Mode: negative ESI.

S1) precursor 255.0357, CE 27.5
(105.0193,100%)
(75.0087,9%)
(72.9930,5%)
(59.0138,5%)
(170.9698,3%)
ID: [M+HCOO]- of C6H10O8; best candidate, uncertain: Mucic acid, O=C(O)C(O)C(O)C(O)C(O)C(=O)O. (p = 0.61).
Structure candidates for C6H10O8 [M+HCOO]-, most likely first: Mucic acid, O=C(O)C(O)C(O)C(O)C(O)C(=O)O 61%; other 39%
Peak assignments: m/z 59.0138 C2H3O2-; m/z 72.9930 C2HO3-; m/z 75.0087 C2H3O3-; m/z 105.0193 C3H5O4-

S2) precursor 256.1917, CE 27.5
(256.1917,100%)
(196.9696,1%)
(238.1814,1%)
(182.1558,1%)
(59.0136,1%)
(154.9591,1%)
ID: Composition C14H26NO3-; not identified further. (p = 0.97).
Peak assignments: m/z 59.0136 C2H3O2-; m/z 182.1558 C11H20NO- (C3H6O2 lost); m/z 238.1814 C14H24NO2- (H2O lost); m/z 256.1917 C14H26NO3- precursor

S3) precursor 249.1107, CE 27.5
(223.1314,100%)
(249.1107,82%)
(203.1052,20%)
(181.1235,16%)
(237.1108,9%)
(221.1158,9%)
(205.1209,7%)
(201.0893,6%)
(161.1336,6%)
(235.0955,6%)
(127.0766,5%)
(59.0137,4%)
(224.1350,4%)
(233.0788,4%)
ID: Neutral losses: CH2O2 to 203.1052. No confident formula. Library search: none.

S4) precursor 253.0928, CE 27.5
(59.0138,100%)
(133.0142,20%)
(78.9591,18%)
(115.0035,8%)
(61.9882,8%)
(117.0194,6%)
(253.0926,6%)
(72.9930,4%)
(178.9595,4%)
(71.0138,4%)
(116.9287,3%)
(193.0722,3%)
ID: Likely formula C9H18O8 ([M-H]-, ion C9H17O8-). (p = 0.85).
Peak assignments: m/z 59.0138 C2H3O2-; m/z 72.9930 C2HO3-; m/z 115.0035 C4H3O4-; m/z 117.0194 C4H5O4-; m/z 133.0142 C4H5O5-; m/z 253.0926 C9H17O8- precursor

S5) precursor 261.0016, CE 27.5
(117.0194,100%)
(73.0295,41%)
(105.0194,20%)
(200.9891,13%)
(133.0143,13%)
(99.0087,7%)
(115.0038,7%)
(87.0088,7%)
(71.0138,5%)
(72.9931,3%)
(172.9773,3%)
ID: Formula candidates: C5H10O10P- (91% of fragment height). Top candidate: [M-H]- of C5H11O10P. Under C5H10O10P-: peaks explained: 133.0143 C4H5O5-, 117.0194 C4H5O4-, 115.0038 C4H3O4-, 105.0194 C3H5O4-, 99.0087 C4H3O3-, 87.0088 C3H3O3-, 73.0295 C3H5O2-, 71.0138 C3H3O2-. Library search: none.

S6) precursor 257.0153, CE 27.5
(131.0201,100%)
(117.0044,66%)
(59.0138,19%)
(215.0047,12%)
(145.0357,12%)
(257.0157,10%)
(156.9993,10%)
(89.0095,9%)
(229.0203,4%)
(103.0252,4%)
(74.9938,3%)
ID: Neutral losses: C2H2O to 215.0047. No confident formula. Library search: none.

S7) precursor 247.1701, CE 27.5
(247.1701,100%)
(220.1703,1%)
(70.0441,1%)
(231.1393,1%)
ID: Best ion formula, uncertain: C16H23O2-.

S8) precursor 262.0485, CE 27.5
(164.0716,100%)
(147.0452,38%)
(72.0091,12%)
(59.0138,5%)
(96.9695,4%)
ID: Neutral losses: H3PO4 to 164.0716. Formula candidates: C9H13NO6P- (91% of fragment height); C10H13ClNO5- (91% of fragment height). Top candidate: [M-H]- of C9H14NO6P. Under C9H13NO6P-: assigned ions: 164.0716 C9H10NO2-, 72.0091 C2H2NO2-, 59.0138 C2H3O2-. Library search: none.

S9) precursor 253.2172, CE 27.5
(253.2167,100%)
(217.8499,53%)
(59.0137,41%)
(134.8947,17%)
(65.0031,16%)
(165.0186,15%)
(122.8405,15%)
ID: Best ion formula, uncertain: C16H29O2-.

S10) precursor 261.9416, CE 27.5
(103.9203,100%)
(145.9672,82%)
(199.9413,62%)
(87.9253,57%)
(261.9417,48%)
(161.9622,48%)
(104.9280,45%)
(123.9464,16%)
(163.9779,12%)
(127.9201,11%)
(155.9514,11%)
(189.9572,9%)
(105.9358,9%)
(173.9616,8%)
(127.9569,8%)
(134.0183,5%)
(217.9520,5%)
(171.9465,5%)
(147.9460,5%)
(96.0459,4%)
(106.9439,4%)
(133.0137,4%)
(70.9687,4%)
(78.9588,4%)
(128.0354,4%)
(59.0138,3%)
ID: Reads as inorganic or metal-containing ion. (p = 0.80).

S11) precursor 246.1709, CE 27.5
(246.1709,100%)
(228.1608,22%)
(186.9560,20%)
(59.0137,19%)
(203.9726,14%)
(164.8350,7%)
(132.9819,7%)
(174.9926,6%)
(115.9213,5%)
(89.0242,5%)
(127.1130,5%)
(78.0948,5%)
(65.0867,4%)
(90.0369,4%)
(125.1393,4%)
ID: Likely formula C12H25NO4 ([M-H]-, ion C12H24NO4-).

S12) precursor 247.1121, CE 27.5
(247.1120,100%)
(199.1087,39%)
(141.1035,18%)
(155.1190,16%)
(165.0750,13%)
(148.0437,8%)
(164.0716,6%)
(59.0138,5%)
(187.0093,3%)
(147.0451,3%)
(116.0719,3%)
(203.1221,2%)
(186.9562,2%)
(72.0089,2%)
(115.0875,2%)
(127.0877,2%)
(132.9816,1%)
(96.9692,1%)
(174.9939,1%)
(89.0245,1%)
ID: [M-H]- of C10H20N2O3S; probably CSCCC(NC(=O)C(N)C(C)C)C(=O)O or a near isomer. Class: Carboxylic acids and derivatives. (p = 0.80).
Structure candidates for C10H20N2O3S [M-H]-, most likely first: CSCCC(NC(=O)C(N)C(C)C)C(=O)O 80%; other 20%
Peak assignments: m/z 59.0138 C2H3O2-; m/z 72.0089 C2H2NO2-; m/z 115.0875 C5H11N2O-; m/z 116.0719 C5H10NO2-; m/z 127.0877 C6H11N2O-; m/z 141.1035 C7H13N2O-; m/z 148.0437 C5H10NO2S- (C5H9NO lost); m/z 155.1190 C8H15N2O- (C2H4O2S lost); m/z 164.0716 C9H10NO2- (CH9NOS lost); m/z 199.1087 C9H15N2O3- (CH4S lost); m/z 203.1221 C9H19N2OS- (CO2 lost); m/z 247.1120 C10H19N2O3S- precursor

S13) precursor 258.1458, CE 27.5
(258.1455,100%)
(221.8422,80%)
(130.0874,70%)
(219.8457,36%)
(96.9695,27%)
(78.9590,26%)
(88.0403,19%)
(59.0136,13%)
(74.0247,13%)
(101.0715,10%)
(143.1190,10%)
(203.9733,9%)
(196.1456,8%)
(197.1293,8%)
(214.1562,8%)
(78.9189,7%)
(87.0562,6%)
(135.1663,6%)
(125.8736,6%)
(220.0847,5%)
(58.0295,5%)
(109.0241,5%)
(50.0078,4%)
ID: Best ion formula, uncertain: C11H20N3O4-.

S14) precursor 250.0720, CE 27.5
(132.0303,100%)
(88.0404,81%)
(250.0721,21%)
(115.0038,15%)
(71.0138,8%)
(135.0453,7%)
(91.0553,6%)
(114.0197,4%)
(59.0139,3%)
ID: Likely Phenylacetylaspartic acid, O=C(O)CC(NC(=O)Cc1ccccc1)C(=O)O (C12H13NO5, [M-H]-). Class: Carboxylic acids and derivatives. (p = 0.85).
Structure candidates for C12H13NO5 [M-H]-, most likely first: Phenylacetylaspartic acid, O=C(O)CC(NC(=O)Cc1ccccc1)C(=O)O 85%; other 15%
Peak assignments: m/z 71.0138 C3H3O2-; m/z 88.0404 C3H6NO2-; m/z 91.0553 C7H7- (*Cc1ccccc1); m/z 114.0197 C4H4NO3-; m/z 115.0038 C4H3O4- (*C(CC(=O)O)C(=O)O); m/z 132.0303 C4H6NO4- (*NC(CC(=O)O)C(=O)O); m/z 135.0453 C8H7O2-; m/z 250.0721 C12H12NO5- precursor

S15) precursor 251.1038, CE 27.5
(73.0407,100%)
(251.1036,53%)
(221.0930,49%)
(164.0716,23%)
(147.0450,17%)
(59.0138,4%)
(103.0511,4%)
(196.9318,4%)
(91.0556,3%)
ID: [M-H]- of C12H16N2O4; probably Ser-phe, NC(CO)C(=O)NC(Cc1ccccc1)C(=O)O or a near isomer. Class: Carboxylic acids and derivatives. (p = 0.89).
Structure candidates for C12H16N2O4 [M-H]-, most likely first: Ser-phe, NC(CO)C(=O)NC(Cc1ccccc1)C(=O)O 89%; other 11%
Peak assignments: m/z 59.0138 C2H3O2-; m/z 73.0407 C2H5N2O-; m/z 147.0450 C9H7O2-; m/z 164.0716 C9H10NO2- (C3H5NO2 lost); m/z 221.0930 C11H13N2O3- (CH2O lost); m/z 251.1036 C12H15N2O4- precursor

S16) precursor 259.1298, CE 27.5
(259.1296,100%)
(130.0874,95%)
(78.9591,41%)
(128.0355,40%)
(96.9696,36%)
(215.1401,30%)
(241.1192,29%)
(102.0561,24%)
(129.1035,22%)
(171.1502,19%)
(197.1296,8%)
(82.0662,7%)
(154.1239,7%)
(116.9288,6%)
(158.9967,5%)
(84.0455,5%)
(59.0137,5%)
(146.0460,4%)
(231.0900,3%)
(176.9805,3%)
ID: [M-H]- of C11H20N2O5; a weak lead is Leu-Glu, CC(C)CC(N)C(=O)NC(CCC(=O)O)C(=O)O or something close to it. Class: Carboxylic acids and derivatives. (p = 0.58).
Peak assignments: m/z 59.0137 C2H3O2-; m/z 82.0662 C5H8N-; m/z 84.0455 C4H6NO-; m/z 102.0561 C4H8NO2-; m/z 128.0355 C5H6NO3-; m/z 129.1035 C6H13N2O-; m/z 130.0874 C6H12NO2-; m/z 146.0460 C5H8NO4-; m/z 154.1239 C9H16NO-; m/z 171.1502 C9H19N2O- (C2O4 lost); m/z 197.1296 C10H17N2O2- (CH2O3 lost); m/z 215.1401 C10H19N2O3- (CO2 lost); m/z 241.1192 C11H17N2O4- (H2O lost); m/z 259.1296 C11H19N2O5- precursor

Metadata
Species named by the depositors: Pinellia ternata
Mass spectrometer: Q Exactive
Data set: Reference metabolome of Pinellia ternata, several tissues, redundant spectra removed
